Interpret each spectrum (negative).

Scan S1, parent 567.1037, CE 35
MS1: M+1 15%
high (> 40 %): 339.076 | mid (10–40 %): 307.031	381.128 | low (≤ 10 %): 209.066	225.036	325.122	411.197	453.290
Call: Tentative formulas, best first: C22H23N4O12S-, score 0.22. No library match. Elutes at 1547 s.

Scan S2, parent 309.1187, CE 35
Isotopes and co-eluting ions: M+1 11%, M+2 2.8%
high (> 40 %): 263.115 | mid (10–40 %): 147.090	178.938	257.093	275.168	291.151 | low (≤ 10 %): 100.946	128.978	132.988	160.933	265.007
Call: Tentative composition C12H21O9-. Elutes at 1552 s.
Peak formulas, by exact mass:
  263.115: C11H19O7-

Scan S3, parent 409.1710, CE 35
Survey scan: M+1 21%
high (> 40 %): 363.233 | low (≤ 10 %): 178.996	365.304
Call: Tentative composition C17H29O11-. A better scan would help confirm this. Much of the strong signal is not assigned to this ion. Elutes at 1552 s.

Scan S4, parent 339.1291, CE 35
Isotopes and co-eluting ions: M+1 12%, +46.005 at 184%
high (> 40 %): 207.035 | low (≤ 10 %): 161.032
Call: Tentative composition C13H23O10-. Another ion of the same compound would help confirm this. Elutes at 1557 s.

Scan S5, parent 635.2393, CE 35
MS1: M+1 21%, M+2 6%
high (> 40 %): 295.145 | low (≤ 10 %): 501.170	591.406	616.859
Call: Tentative formulas, best first: C29H39N4O10S-, score 0.13. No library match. Elutes at 1560 s.

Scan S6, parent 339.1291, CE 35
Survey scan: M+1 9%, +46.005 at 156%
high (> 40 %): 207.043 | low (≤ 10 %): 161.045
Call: Tentative composition C13H23O10-. Another ion of the same compound would help confirm this. Much of the strong signal is not assigned to this ion. Elutes at 1562 s.

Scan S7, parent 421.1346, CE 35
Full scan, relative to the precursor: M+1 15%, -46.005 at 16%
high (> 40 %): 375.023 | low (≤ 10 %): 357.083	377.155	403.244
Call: The ion is C17H25O12-. A better scan would help confirm this. Much of the strong signal is not assigned to this ion. Elutes at 1569 s.

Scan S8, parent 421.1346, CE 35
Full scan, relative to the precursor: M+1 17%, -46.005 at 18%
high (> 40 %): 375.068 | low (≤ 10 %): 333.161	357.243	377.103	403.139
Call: The ion is C17H25O12-. A better scan would help confirm this. Much of the strong signal is not assigned to this ion. Elutes at 1570 s.

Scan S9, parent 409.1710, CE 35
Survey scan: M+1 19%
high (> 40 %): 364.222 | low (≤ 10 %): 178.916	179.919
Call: Tentative composition C17H29O11-. A better scan would help confirm this. Much of the strong signal is not assigned to this ion. Elutes at 1580 s.

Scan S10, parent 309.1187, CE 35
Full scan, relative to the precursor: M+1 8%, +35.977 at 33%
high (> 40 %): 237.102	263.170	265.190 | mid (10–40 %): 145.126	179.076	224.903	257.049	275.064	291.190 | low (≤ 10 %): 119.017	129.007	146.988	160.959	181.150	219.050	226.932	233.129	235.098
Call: Tentative composition C12H21O9-. A better scan would help confirm this. Much of the strong signal is not assigned to this ion. Elutes at 1585 s.

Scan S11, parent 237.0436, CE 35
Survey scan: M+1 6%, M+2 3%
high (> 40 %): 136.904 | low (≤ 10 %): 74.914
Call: Reads as inorganic or metal-containing ion. Elutes at 1586 s.

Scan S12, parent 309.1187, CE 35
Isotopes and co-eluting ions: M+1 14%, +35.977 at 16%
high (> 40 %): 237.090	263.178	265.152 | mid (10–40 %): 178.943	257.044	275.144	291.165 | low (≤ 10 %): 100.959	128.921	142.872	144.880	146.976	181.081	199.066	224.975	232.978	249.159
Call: Tentative composition C12H21O9-. A better scan would help confirm this. Much of the strong signal is not assigned to this ion. Elutes at 1586 s.

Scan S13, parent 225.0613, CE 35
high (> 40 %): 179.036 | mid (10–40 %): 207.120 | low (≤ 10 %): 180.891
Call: Tentative composition C7H13O8-. A better scan would help confirm this. Much of the strong signal is not assigned to this ion. The spectrum may be mixed. Elutes at 1591 s.

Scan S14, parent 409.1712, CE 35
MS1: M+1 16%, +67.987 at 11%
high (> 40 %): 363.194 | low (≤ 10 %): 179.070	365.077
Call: Tentative composition C17H29O11-. A better scan would help confirm this. Much of the strong signal is not assigned to this ion. Elutes at 1601 s.

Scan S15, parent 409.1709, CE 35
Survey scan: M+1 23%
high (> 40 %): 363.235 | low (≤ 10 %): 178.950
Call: Tentative composition C17H29O11-. A better scan would help confirm this. Much of the strong signal is not assigned to this ion. Elutes at 1603 s.

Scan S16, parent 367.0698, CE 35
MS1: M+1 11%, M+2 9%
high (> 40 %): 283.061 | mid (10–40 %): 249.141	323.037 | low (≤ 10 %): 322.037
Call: Tentative formulas, best first: C15H16N2O7P-, score 0.41. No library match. Elutes at 1607 s.

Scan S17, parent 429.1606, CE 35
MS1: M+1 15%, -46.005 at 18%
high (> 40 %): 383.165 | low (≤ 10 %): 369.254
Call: Tentative formulas, best first: C20H31O6P2-, score 0.34. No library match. Elutes at 1610 s.

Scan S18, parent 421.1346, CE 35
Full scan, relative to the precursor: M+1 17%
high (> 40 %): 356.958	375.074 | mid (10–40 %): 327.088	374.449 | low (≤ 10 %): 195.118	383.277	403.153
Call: Tentative composition C17H25O12-. Another ion of the same compound would help confirm this. Much of the strong signal is not assigned to this ion. Elutes at 1613 s.

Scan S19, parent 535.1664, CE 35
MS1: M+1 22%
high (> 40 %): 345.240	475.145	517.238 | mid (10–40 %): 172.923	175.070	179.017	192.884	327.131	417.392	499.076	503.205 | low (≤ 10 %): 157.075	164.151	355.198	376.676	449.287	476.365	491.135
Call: Tentative composition C22H31O15-. Much of the strong signal is not assigned to this ion. Elutes at 1616 s.

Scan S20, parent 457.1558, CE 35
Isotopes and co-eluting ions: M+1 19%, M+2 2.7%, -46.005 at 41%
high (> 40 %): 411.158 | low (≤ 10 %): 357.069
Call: Tentative composition C17H29O14-. Much of the strong signal is not assigned to this ion. Elutes at 1621 s.

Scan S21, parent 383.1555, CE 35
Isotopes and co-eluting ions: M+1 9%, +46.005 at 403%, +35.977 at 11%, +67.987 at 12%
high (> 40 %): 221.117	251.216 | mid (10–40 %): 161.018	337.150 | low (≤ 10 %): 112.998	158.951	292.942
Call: Tentative composition C15H27O11-. A better scan would help confirm this. Elutes at 1622 s.
Peak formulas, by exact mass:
  337.150: C14H25O9-
  221.117: C13H17O3-

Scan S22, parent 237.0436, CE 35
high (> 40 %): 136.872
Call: Reads as inorganic or metal-containing ion. Elutes at 1624 s.

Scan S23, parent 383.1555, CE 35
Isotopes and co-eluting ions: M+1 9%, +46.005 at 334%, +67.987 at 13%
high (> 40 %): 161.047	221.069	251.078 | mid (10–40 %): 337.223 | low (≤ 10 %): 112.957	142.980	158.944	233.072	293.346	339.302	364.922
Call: Tentative composition C15H27O11-. Much of the strong signal is not assigned to this ion. Elutes at 1624 s.

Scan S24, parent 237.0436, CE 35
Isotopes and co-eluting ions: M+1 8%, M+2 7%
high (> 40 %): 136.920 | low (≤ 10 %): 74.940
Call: Reads as inorganic or metal-containing ion. Elutes at 1626 s.

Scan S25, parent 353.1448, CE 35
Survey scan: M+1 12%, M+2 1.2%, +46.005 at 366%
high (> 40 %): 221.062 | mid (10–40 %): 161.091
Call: Tentative composition C14H25O10-. Much of the strong signal is not assigned to this ion. Elutes at 1653 s.

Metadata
Listed for the study as a whole: Petroselinum crispum, blank sample
Acquired on: LTQ-FT (Thermo Fisher Scientific)
Sample metadata: treatment: cultivation shelf grown, 15N labeled; organism: Petroselinum crispum; tissue: shoot; cultivar: Paramount
Data set: LC-MS analysis of parsley
